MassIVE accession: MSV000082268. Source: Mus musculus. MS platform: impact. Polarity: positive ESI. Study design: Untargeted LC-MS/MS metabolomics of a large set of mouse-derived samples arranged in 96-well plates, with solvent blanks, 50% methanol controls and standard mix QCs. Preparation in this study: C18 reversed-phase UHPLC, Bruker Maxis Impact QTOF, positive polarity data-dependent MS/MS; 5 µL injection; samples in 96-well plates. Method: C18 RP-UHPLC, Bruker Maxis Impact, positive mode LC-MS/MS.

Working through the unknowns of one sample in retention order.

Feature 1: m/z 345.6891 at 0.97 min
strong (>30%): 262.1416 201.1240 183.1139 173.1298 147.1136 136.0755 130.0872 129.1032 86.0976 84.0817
Low-mass fragments fit 130.0872 C6H12NO2+, 129.1032 C6H13N2O+, 86.0976 C5H12N+, 84.0817 C5H10N+. Commonly read as 86.0976 (leucine or isoleucine immonium), 84.0817 (lysine or pipecolate immonium), though other structures fit.

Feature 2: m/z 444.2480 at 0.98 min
strong (>30%): 244.1303 230.1145 147.0767 [C5H11N2O3+]
medium (5-30%): 245.1330 227.1035 223.1555 173.1293 [C8H17N2O2+] 130.0504 [C5H8NO3+] 110.0723 70.0668
Ion C19H34N5O7+, likely [M+H]+ of C19H33N5O7; structure open. A better scan would help confirm this. (p = 0.90).
Structure candidates for C19H33N5O7 [M+H]+, most likely first: CCC(C)C(NC(=O)C(N)CO)C(=O)N1CCCC1C(=O)NC(CCC(N)=O)C(=O)O (in silico) 10%; CC(C)CC(NC(=O)C(N)CO)C(=O)N1CCCC1C(=O)NC(CCC(N)=O)C(=O)O (in silico) 5%; none of these 85%

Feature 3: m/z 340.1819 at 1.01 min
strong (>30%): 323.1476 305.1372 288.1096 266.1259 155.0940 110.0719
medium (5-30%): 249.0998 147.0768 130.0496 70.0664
Low-mass fragments fit 70.0664 C4H8N+.

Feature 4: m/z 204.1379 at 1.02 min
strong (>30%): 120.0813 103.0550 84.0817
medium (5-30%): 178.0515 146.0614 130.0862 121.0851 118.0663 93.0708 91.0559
Candidate ion formulas, none certain: C13H18NO+, score 0.87. The first would be C13H17NO as [M+H]+. Under C13H18NO+: main product ions: 118.0663 C8H8N+, 103.0550 C8H7+, 93.0708 C7H9+, 84.0817 C5H10N+.

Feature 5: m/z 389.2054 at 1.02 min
strong (>30%): 230.1394 [C11H20NO4+]
medium (5-30%): 355.1881 307.1683 234.1455 231.1435 216.1244 212.1285 [C11H18NO3+] 198.1120 [C10H16NO3+] 150.0926 129.1024 [C6H13N2O+]
Ion C16H29N4O7+, likely [M+H]+ of C16H28N4O7; structure open. (p = 0.86).
Structure candidates for C16H28N4O7 [M+H]+, most likely first: Glu-Gln-Leu, CC(C)CC(NC(=O)C(CCC(N)=O)NC(=O)C(N)CCC(=O)O)C(=O)O 7%; Gln-Glu-Ile, CCC(C)C(NC(=O)C(CCC(=O)O)NC(=O)C(N)CCC(N)=O)C(=O)O 4%; none of these 89%

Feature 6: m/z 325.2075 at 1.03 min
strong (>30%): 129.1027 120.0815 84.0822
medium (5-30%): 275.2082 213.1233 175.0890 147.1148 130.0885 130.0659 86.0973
Low-mass fragments fit 86.0973 C5H12N+, 84.0822 C5H10N+. Commonly read as 84.0822 (lysine or pipecolate immonium), though other structures fit.

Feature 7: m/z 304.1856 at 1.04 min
strong (>30%): 233.1509 187.1448 [C9H19N2O2+] 145.0974 [C6H13N2O2+] 132.1025 [C6H14NO2+] 110.0609 [C6H8NO+] 100.0763 [C5H10NO+] 86.0977 [C5H12N+] 74.0612 [C3H8NO+]
medium (5-30%): 169.1344 [C9H17N2O+] 127.0877 [C6H11N2O+]
Ion C13H26N3O5+, likely [M+H]+ of C13H25N3O5; structure open. A better scan would help confirm this. (p = 0.85).
Structure candidates for C13H25N3O5 [M+H]+, most likely first: Ala-Thr-Leu, CC(C)CC(NC(=O)C(NC(=O)C(C)N)C(C)O)C(=O)O 14%; Ala-Thr-Ile, CCC(C)C(NC(=O)C(NC(=O)C(C)N)C(C)O)C(=O)O 5%; none of these 81%

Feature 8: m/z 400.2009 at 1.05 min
strong (>30%): 364.1777 [C20H22N5O2+ (2 H2O lost)] 263.1405 235.1203 110.0721
medium (5-30%): 382.1877 [C20H24N5O3+ (H2O lost)] 365.1852 336.1839 [C19H22N5O+ (CH2O2 + H2O lost)] 264.1434 217.1093 70.0667
Likely NC(Cc1cnc[nH]1)C(=O)N1CCCC1C(=O)NC(Cc1ccccc1)C(=O)O or a close isomer (C20H25N5O4, [M+H]+). Class: Polypeptides. (p = 0.76).
Structure candidates for C20H25N5O4 [M+H]+, most likely first: NC(Cc1cnc[nH]1)C(=O)N1CCCC1C(=O)NC(Cc1ccccc1)C(=O)O 76%; none of these 24%

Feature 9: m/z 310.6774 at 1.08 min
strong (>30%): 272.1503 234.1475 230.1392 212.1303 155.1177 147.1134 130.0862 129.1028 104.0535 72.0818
Low-mass fragments fit 72.0818 C4H10N+.

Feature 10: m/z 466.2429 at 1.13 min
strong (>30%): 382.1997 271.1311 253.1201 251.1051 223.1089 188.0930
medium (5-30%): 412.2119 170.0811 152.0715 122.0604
Precursor loses 3 H2O to 412.2119.

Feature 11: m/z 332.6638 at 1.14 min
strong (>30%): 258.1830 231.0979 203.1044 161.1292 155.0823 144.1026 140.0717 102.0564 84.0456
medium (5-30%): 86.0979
Low-mass fragments fit 86.0979 C5H12N+, 84.0456 C4H6NO+. Commonly read as 86.0979 (leucine or isoleucine immonium), 84.0456 (glutamate or glutamine fragment), though other structures fit.

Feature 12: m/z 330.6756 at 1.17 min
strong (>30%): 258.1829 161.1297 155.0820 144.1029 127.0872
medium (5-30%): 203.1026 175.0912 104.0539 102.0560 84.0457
Low-mass fragments fit 102.0560 C4H8NO2+, 84.0457 C4H6NO+. Commonly read as 84.0457 (glutamate or glutamine fragment), though other structures fit.

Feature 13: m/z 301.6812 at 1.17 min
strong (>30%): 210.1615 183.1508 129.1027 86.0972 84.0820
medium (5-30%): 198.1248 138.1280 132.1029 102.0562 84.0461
Low-mass fragments fit 86.0972 C5H12N+, 84.0820 C5H10N+. Commonly read as 86.0972 (leucine or isoleucine immonium), 84.0820 (lysine or pipecolate immonium), though other structures fit.

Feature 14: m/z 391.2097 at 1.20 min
strong (>30%): 230.1402
medium (5-30%): 355.1894 307.1668 [C16H23N2O4+ (CH8O4 lost)] 231.1430 231.1000 [C14H15O3+] 212.1290 [C11H18NO3+] 175.0904 127.0875 [C6H11N2O+] 116.0715 [C5H10NO2+] 102.0558 [C4H8NO2+]
Ion C17H31N2O8+, likely [M+H]+ of C17H30N2O8; structure open. Class: Carboxylic acids and derivatives. (p = 0.84).
Structure candidates for C17H30N2O8 [M+H]+, most likely first: CC(C)CC(NCC(=O)C(O)C(O)C(O)CO)C(=O)N1CCCC1C(=O)O (in silico) 15%; none of these 85%

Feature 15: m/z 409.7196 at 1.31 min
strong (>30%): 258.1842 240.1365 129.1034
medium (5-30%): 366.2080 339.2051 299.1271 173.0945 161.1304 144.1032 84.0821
Low-mass fragments fit 129.1034 C6H13N2O+, 84.0821 C5H10N+. Commonly read as 84.0821 (lysine or pipecolate immonium), though other structures fit.

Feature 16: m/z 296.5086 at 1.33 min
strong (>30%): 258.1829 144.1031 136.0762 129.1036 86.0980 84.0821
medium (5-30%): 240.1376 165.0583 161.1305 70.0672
Low-mass fragments fit 84.0821 C5H10N+. Commonly read as 84.0821 (lysine or pipecolate immonium), though other structures fit.

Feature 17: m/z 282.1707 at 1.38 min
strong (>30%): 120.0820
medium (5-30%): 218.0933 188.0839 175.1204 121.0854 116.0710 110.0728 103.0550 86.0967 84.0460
Candidate ion formulas, none certain: C15H24NO4+, score 0.40. Low-mass fragments fit 116.0710 C5H10NO2+, 86.0967 C5H12N+.

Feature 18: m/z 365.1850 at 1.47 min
strong (>30%): 166.0876 155.0822 [C7H11N2O2+] 154.0987 120.0817
medium (5-30%): 200.1056 [C13H14NO+] 182.0938 172.1077 [C7H14N3O2+] 110.0636 101.0713 [C4H9N2O+] 84.0460
Likely Gln-Ala-Phe, CC(NC(=O)C(N)CCC(N)=O)C(=O)NC(Cc1ccccc1)C(=O)O or a close isomer (C17H24N4O5, [M+H]+). Class: Polypeptides. (p = 0.74).
Structure candidates for C17H24N4O5 [M+H]+, most likely first: Gln-Ala-Phe, CC(NC(=O)C(N)CCC(N)=O)C(=O)NC(Cc1ccccc1)C(=O)O 74%; none of these 26%

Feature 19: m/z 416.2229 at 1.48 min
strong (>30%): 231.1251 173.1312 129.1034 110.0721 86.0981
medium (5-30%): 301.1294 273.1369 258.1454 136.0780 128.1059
Low-mass fragments fit 129.1034 C6H13N2O+.

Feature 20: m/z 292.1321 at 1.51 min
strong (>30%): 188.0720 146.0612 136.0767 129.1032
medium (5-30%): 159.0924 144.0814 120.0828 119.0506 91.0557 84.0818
Candidate ion formulas, none certain: C11H22N3O4S+, score 0.48. Low-mass fragments fit 129.1032 C6H13N2O+, 84.0818 C5H10N+.

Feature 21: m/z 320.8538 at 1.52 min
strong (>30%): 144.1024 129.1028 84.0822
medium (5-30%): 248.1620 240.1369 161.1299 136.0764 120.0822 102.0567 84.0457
Low-mass fragments fit 84.0822 C5H10N+, 84.0457 C4H6NO+. Commonly read as 84.0822 (lysine or pipecolate immonium), 84.0457 (glutamate or glutamine fragment), though other structures fit.

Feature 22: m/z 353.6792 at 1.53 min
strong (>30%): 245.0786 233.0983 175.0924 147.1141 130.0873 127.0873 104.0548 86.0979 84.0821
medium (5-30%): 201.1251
Low-mass fragments fit 130.0873 C6H12NO2+, 86.0979 C5H12N+, 84.0821 C5H10N+. Commonly read as 86.0979 (leucine or isoleucine immonium), 84.0821 (lysine or pipecolate immonium), though other structures fit.

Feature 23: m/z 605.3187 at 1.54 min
strong (>30%): 300.1579 [C18H22NO3+] 219.1360 189.0895 171.1140 [C8H15N2O2+] 143.1190 [C7H15N2O+]
medium (5-30%): 470.2295 [C18H36N3O11+] 387.1905 306.1687 300.1216 201.1246
Ion C25H45N6O11+, likely [M+H]+ of C25H44N6O11; structure open. (p = 0.84)

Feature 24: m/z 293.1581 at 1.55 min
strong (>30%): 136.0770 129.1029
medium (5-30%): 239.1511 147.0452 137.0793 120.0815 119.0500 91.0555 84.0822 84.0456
Low-mass fragments fit 84.0822 C5H10N+, 84.0456 C4H6NO+. Commonly read as 84.0822 (lysine or pipecolate immonium), though other structures fit.

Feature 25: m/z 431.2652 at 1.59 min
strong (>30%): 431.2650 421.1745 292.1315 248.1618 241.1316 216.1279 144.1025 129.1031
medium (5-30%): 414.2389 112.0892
Candidate ion formulas, none certain: C20H39N4O4S+, score 0.19. Precursor loses NH3 to 414.2389.

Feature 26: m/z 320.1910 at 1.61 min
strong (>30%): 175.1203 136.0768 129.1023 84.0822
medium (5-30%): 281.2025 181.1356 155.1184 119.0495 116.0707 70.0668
Low-mass fragments fit 116.0707 C5H10NO2+, 84.0822 C5H10N+. Commonly read as 84.0822 (lysine or pipecolate immonium), though other structures fit.

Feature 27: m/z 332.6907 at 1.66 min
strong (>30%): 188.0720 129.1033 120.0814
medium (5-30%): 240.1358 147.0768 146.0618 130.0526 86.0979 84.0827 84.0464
Low-mass fragments fit 129.1033 C6H13N2O+, 86.0979 C5H12N+. Commonly read as 86.0979 (leucine or isoleucine immonium), though other structures fit.

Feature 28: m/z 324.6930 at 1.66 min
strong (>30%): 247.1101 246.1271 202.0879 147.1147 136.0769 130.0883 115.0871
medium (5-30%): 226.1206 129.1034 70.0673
Low-mass fragments fit 115.0871 C5H11N2O+.

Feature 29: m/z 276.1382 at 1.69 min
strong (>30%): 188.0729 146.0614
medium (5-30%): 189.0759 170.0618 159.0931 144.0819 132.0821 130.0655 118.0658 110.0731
Probably not a sample metabolite as such: calcium adduct ion, CaC13H22N3O+. (p = 0.55)

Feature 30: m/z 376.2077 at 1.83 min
strong (>30%): 240.1362 136.0764 [C8H10NO+] 129.1036 [C6H13N2O+] 120.0821 86.0980
medium (5-30%): 258.1612 [C15H20N3O+] 217.0829 216.1005 [C13H14NO2+] 165.1040 84.0825
Ion C16H30N3O7+, likely [M+H]+ of C16H29N3O7; structure open. A better scan would help confirm this. (p = 0.91).
Structure candidates for C16H29N3O7 [M+H]+, most likely first: CCC(C)C(NC(=O)C(N)CCC(=O)O)C(=O)NC(C(=O)OC)C(C)O (in silico) 10%; none of these 90%

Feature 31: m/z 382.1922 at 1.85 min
strong (>30%): 129.1037
medium (5-30%): 260.1105 [C11H18NO6+] 213.0895 201.1255 [C14H17O+] 199.0741 [C13H11O2+] 181.0625 110.0733 86.0972 [C5H12N+] 84.0821 [C5H10N+] 84.0458 [C4H6NO+]
Best ion formula, uncertain: C18H28N3O6+. This spectrum alone may not be enough to confirm it. (p = 0.54).
Structure candidates for C18H27N3O6 [M+H]+, most likely first: Tyr-Ser-Ile, CCC(C)C(NC(=O)C(CO)NC(=O)C(N)Cc1ccc(O)cc1)C(=O)O 9%; Tyr-Ser-Leu, CC(C)CC(NC(=O)C(CO)NC(=O)C(N)Cc1ccc(O)cc1)C(=O)O 7%; none of these 84%

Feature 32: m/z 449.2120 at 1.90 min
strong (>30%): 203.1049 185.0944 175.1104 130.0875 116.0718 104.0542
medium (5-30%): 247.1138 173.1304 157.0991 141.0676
Low-mass fragments fit 130.0875 C6H12NO2+, 116.0718 C5H10NO2+.

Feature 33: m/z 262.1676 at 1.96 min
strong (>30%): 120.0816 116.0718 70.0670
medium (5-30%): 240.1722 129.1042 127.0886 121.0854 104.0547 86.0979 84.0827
Low-mass fragments fit 116.0718 C5H10NO2+, 86.0979 C5H12N+. Commonly read as 86.0979 (leucine or isoleucine immonium), though other structures fit.

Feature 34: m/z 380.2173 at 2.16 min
strong (>30%): 286.1555 [C16H20N3O2+ (C3H10O3 lost)] 233.1325 [C18H17+] 226.1230 175.1210 [C11H15N2+] 136.0771 115.0884 70.0674
medium (5-30%): 269.1352 [C14H21O5+] 261.1262 243.1475 [C15H19N2O+]
[M+H]+ of C19H29N3O5; a weak lead is Val-Val-Tyr, CC(C)C(N)C(=O)NC(C(=O)NC(Cc1ccc(O)cc1)C(=O)O)C(C)C or something close to it. A better scan would help confirm this. (p = 0.61).
Structure candidates for C19H29N3O5 [M+H]+, most likely first: Val-Val-Tyr, CC(C)C(N)C(=O)NC(C(=O)NC(Cc1ccc(O)cc1)C(=O)O)C(C)C 61%; none of these 39%
